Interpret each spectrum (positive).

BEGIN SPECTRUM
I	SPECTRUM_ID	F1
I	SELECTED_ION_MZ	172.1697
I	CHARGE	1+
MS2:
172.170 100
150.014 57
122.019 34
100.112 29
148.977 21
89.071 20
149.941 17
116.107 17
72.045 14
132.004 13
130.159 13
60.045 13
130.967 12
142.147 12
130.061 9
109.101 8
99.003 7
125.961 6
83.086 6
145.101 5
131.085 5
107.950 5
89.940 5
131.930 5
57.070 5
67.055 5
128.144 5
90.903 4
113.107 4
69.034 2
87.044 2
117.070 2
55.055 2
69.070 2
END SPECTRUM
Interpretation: Ion C10H22NO+, likely [M+H]+ of C10H21NO; structure open. RT = 203 s

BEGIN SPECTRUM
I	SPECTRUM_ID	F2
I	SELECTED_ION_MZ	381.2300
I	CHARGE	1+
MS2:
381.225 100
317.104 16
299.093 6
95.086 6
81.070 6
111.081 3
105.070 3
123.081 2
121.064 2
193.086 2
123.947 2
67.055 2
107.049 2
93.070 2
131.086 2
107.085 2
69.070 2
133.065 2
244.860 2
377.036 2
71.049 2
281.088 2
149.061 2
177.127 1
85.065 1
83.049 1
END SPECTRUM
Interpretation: Fragments with one fitting formula: 131.086 C10H11+, 111.081 C7H11O+, 107.085 C8H11+, 105.070 C8H9+, 95.086 C7H11+, 93.070 C7H9+, 85.065 C5H9O+, 81.070 C6H9+, 71.049 C4H7O+, 69.070 C5H9+, 67.055 C5H7+. RT = 205 s

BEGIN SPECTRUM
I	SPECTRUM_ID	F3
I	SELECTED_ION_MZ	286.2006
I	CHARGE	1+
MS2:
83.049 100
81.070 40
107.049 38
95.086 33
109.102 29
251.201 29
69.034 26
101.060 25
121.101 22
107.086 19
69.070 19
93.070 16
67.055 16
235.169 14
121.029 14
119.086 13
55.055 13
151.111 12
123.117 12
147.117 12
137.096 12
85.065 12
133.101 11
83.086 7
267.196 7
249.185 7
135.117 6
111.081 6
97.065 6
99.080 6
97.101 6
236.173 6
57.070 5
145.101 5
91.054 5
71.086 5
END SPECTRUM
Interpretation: Ion C15H28NO4+, likely [M+NH4]+ of C15H24O4; structure open. Estimated probability 0.84. RT = 206 s.
Peak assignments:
  151.111 C10H15O+
  147.117 C11H15+
  145.101 C11H13+
  137.096 C9H13O+
  135.117 C10H15+
  133.101 C10H13+
  123.117 C9H15+
  121.101 C9H13+
  121.029 C7H5O2+
  119.086 C9H11+
  111.081 C7H11O+
  109.102 C8H13+
  107.086 C8H11+
  107.049 C7H7O+
  101.060 C5H9O2+
  99.080 C6H11O+
  97.101 C7H13+
  97.065 C6H9O+
  95.086 C7H11+
  93.070 C7H9+
  91.054 C7H7+
  85.065 C5H9O+
  83.086 C6H11+
  83.049 C5H7O+
  81.070 C6H9+
  71.086 C5H11+
  69.070 C5H9+
  69.034 C4H5O+
  67.055 C5H7+
  57.070 C4H9+
  55.055 C4H7+

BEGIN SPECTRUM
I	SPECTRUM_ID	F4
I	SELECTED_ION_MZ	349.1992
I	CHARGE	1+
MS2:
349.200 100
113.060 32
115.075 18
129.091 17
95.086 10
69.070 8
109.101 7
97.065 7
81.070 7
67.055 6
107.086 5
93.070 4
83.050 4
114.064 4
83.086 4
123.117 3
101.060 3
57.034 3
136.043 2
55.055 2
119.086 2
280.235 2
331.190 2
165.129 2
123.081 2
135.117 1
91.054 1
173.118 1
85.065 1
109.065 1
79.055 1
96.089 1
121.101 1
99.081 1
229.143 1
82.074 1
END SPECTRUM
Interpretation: Ion C20H29O5+, likely [M+H]+ of C20H28O5; structure open. This scan alone may not settle the call. Estimated probability 0.73. RT = 206 s.
Peak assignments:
  349.200 C20H29O5+ precursor
  331.190 C20H27O4+ loss of H2O
  229.143 C12H21O4+
  173.118 C9H17O3+
  165.129 C11H17O+
  135.117 C10H15+
  129.091 C7H13O2+
  123.117 C9H15+
  123.081 C8H11O+
  121.101 C9H13+
  119.086 C9H11+
  115.075 C6H11O2+
  113.060 C6H9O2+
  109.101 C8H13+
  109.065 C7H9O+
  107.086 C8H11+
  101.060 C5H9O2+
  99.081 C6H11O+
  97.065 C6H9O+
  95.086 C7H11+
  93.070 C7H9+
  91.054 C7H7+
  85.065 C5H9O+
  83.086 C6H11+
  83.050 C5H7O+
  81.070 C6H9+
  79.055 C6H7+
  69.070 C5H9+
  67.055 C5H7+
  57.034 C3H5O+
  55.055 C4H7+

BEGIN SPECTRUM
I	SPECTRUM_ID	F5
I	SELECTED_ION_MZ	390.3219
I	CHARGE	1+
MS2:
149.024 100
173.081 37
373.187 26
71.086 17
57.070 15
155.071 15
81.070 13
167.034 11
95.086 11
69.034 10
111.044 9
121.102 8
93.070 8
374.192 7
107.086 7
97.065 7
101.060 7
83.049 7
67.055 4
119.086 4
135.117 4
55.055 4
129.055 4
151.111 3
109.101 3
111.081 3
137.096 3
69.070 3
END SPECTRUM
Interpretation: Tentative composition C21H44NO5+. This scan alone may not settle the call. RT = 206 s

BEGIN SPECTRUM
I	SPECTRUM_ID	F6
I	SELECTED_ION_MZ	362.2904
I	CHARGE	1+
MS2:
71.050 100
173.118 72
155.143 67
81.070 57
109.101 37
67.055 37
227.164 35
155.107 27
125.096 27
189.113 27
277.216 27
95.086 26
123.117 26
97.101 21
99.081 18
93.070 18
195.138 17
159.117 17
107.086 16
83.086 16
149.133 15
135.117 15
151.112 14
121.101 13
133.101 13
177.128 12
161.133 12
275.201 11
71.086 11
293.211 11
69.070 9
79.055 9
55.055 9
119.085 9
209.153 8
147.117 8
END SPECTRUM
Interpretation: Tentatively the lipid FA 19:1;O3 (C19H36O5, [M+NH4]+). Estimated probability 0.64. RT = 207 s.
Peak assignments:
  277.216 C18H29O2+ loss of CH11NO3
  195.138 C12H19O2+
  189.113 C9H17O4+
  177.128 C12H17O+
  173.118 C9H17O3+
  161.133 C12H17+
  159.117 C12H15+
  155.143 C10H19O+
  155.107 C9H15O2+
  151.112 C10H15O+
  149.133 C11H17+
  147.117 C11H15+
  135.117 C10H15+
  133.101 C10H13+
  125.096 C8H13O+
  123.117 C9H15+
  121.101 C9H13+
  119.085 C9H11+
  109.101 C8H13+
  107.086 C8H11+
  99.081 C6H11O+
  97.101 C7H13+
  95.086 C7H11+
  93.070 C7H9+
  83.086 C6H11+
  81.070 C6H9+
  79.055 C6H7+
  71.086 C5H11+
  71.050 C4H7O+
  69.070 C5H9+
  67.055 C5H7+
  55.055 C4H7+

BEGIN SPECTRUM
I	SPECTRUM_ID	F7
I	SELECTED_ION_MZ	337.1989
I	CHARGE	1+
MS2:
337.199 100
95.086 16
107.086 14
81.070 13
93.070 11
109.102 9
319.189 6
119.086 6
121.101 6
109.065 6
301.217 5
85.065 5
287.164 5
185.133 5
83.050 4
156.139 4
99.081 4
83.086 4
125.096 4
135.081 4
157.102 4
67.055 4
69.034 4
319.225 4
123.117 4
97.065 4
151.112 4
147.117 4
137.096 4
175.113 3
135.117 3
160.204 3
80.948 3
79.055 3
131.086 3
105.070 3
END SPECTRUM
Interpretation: Tentative composition C19H29O5+. This scan alone may not settle the call. Estimated probability 0.67. RT = 207 s.
Peak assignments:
  337.199 C19H29O5+ precursor
  319.189 C19H27O4+ loss of H2O
  287.164 C18H23O3+ loss of CH6O2
  185.133 C14H17+
  175.113 C12H15O+
  157.102 C12H13+
  151.112 C10H15O+
  147.117 C11H15+
  137.096 C9H13O+
  135.117 C10H15+
  135.081 C9H11O+
  131.086 C10H11+
  125.096 C8H13O+
  123.117 C9H15+
  121.101 C9H13+
  119.086 C9H11+
  109.102 C8H13+
  109.065 C7H9O+
  107.086 C8H11+
  105.070 C8H9+
  99.081 C6H11O+
  97.065 C6H9O+
  95.086 C7H11+
  93.070 C7H9+
  85.065 C5H9O+
  83.086 C6H11+
  83.050 C5H7O+
  81.070 C6H9+
  79.055 C6H7+
  69.034 C4H5O+
  67.055 C5H7+

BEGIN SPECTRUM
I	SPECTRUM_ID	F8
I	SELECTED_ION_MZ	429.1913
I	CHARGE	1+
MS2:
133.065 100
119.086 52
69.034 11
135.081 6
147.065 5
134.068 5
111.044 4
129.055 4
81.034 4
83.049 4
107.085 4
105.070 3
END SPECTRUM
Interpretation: Tentative composition C24H29O7+. Estimated probability 0.88. RT = 208 s.
Peak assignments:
  147.065 C6H11O4+
  135.081 C9H11O+
  133.065 C9H9O+
  129.055 C6H9O3+
  119.086 C9H11+
  111.044 C6H7O2+
  69.034 C4H5O+

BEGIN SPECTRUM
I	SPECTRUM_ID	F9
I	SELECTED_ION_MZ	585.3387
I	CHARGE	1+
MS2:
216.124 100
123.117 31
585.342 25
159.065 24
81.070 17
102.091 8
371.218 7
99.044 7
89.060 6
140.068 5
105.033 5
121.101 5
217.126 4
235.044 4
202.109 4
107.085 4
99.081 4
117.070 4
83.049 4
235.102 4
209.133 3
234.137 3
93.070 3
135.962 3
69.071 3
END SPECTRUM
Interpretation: Tentative composition C29H49N2O10+. Estimated probability 0.58. RT = 208 s.
Peak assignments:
  585.342 C29H49N2O10+ precursor
  371.218 C18H31N2O6+
  216.124 C10H18NO4+
  202.109 C9H16NO4+
  159.065 C7H11O4+
  123.117 C9H15+
  121.101 C9H13+
  105.033 C7H5O+
  102.091 C5H12NO+
  99.044 C5H7O2+
  89.060 C4H9O2+
  81.070 C6H9+

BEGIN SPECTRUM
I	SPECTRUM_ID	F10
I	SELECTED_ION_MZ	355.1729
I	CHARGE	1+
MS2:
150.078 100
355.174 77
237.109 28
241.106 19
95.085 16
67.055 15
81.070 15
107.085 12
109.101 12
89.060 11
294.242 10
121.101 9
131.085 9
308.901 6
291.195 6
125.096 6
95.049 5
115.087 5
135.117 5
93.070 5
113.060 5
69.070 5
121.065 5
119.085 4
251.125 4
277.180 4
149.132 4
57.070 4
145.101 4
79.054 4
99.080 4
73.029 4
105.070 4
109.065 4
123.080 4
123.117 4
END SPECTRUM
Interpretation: Ion C16H28NaO7+, likely [M+Na]+ of C16H28O7; structure open. This scan alone may not settle the call. Estimated probability 0.92. RT = 211 s.
Peak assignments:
  355.174 C16H28NaO7+ precursor
  251.125 C12H20NaO4+
  241.106 C12H17O5+
  237.109 C11H18NaO4+
  149.132 C11H17+
  145.101 C11H13+
  135.117 C10H15+
  131.085 C10H11+
  125.096 C8H13O+
  121.101 C9H13+
  121.065 C8H9O+
  119.085 C9H11+
  113.060 C6H9O2+
  109.101 C8H13+
  107.085 C8H11+
  99.080 C6H11O+
  95.085 C7H11+
  95.049 C6H7O+
  93.070 C7H9+
  89.060 C4H9O2+
  81.070 C6H9+
  79.054 C6H7+
  69.070 C5H9+
  67.055 C5H7+
  57.070 C4H9+

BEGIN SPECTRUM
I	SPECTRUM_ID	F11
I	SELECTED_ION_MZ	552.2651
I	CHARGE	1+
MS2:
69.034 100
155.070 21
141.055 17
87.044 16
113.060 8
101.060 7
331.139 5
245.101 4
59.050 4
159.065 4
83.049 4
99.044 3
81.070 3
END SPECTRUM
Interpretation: Tentative composition C24H42NO13+. Estimated probability 0.71. RT = 212 s.
Peak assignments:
  331.139 C15H23O8+
  245.101 C11H17O6+
  159.065 C7H11O4+
  155.070 C8H11O3+
  141.055 C7H9O3+
  113.060 C6H9O2+
  101.060 C5H9O2+
  87.044 C4H7O2+
  69.034 C4H5O+
  59.050 C3H7O+

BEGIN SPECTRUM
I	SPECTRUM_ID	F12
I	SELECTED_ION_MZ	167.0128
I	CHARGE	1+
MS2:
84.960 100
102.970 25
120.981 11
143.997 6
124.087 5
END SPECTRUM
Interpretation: Reads as inorganic or metal-containing ion. Estimated probability 0.80. RT = 212 s

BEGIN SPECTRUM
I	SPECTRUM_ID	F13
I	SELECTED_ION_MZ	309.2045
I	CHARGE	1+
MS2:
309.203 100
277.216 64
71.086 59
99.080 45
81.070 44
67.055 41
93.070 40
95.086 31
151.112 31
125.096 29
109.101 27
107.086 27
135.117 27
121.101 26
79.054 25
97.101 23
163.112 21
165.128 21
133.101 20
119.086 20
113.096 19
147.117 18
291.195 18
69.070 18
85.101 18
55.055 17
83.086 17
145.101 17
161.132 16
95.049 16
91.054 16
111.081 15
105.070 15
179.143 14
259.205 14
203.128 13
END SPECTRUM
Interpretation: Formula candidates: C18H29O4+, score 0.86. Assuming C18H29O4+: main product ions: 291.195 C18H27O3+, 203.128 C10H19O4+, 179.143 C12H19O+, 165.128 C11H17O+, 163.112 C11H15O+, 161.132 C12H17+, 151.112 C10H15O+, 147.117 C11H15+, 145.101 C11H13+, 135.117 C10H15+, 133.101 C10H13+, 125.096 C8H13O+, 121.101 C9H13+, 119.086 C9H11+, 113.096 C7H13O+, 111.081 C7H11O+, 109.101 C8H13+, 107.086 C8H11+, 105.070 C8H9+, 99.080 C6H11O+, 97.101 C7H13+, 95.086 C7H11+, 95.049 C6H7O+, 93.070 C7H9+, 91.054 C7H7+, 85.101 C6H13+, 83.086 C6H11+, 81.070 C6H9+, 79.054 C6H7+, 71.086 C5H11+, 69.070 C5H9+, 67.055 C5H7+, 55.055 C4H7+. Mass differences fit H2O to 291.195. RT = 212 s

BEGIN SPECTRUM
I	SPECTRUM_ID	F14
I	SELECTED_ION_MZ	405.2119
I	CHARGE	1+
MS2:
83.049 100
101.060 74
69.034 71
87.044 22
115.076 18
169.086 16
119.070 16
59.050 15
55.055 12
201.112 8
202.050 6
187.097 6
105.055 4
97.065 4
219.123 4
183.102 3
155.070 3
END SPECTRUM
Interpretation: Tentative composition C19H33O9+. Estimated probability 0.51. RT = 214 s.
Peak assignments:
  201.112 C10H17O4+
  187.097 C9H15O4+
  169.086 C9H13O3+
  119.070 C5H11O3+
  115.076 C6H11O2+
  105.055 C4H9O3+
  101.060 C5H9O2+
  97.065 C6H9O+
  87.044 C4H7O2+
  83.049 C5H7O+
  69.034 C4H5O+
  59.050 C3H7O+
  55.055 C4H7+

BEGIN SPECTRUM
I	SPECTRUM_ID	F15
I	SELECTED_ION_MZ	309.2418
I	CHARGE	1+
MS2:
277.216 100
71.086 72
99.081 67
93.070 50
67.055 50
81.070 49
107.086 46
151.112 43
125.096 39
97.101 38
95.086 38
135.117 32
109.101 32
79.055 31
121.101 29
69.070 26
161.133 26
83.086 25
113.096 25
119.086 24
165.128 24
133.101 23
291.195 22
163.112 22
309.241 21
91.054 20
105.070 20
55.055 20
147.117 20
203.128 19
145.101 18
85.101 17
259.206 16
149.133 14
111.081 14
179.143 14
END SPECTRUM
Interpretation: Tentatively the lipid FA 18:3;O methyl ester (C19H32O3, [M+H]+). Estimated probability 0.62. RT = 214 s.
Peak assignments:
  309.241 C19H33O3+ precursor
  277.216 C18H29O2+ loss of CH4O
  259.206 C18H27O+ loss of CH6O2
  179.143 C12H19O+
  165.128 C11H17O+
  163.112 C11H15O+
  161.133 C12H17+
  151.112 C10H15O+
  149.133 C11H17+
  147.117 C11H15+
  145.101 C11H13+
  135.117 C10H15+
  133.101 C10H13+
  125.096 C8H13O+
  121.101 C9H13+
  119.086 C9H11+
  113.096 C7H13O+
  111.081 C7H11O+
  109.101 C8H13+
  107.086 C8H11+
  105.070 C8H9+
  99.081 C6H11O+
  97.101 C7H13+
  95.086 C7H11+
  93.070 C7H9+
  91.054 C7H7+
  85.101 C6H13+
  83.086 C6H11+
  81.070 C6H9+
  79.055 C6H7+
  71.086 C5H11+
  69.070 C5H9+
  67.055 C5H7+
  55.055 C4H7+

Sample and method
Source given for the study: environmental samples
Instrument: Q Exactive
Preparation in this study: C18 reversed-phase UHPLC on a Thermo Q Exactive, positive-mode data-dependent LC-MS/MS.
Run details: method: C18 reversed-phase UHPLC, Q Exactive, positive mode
Dataset: EMP 500 Metabolomics
Tags: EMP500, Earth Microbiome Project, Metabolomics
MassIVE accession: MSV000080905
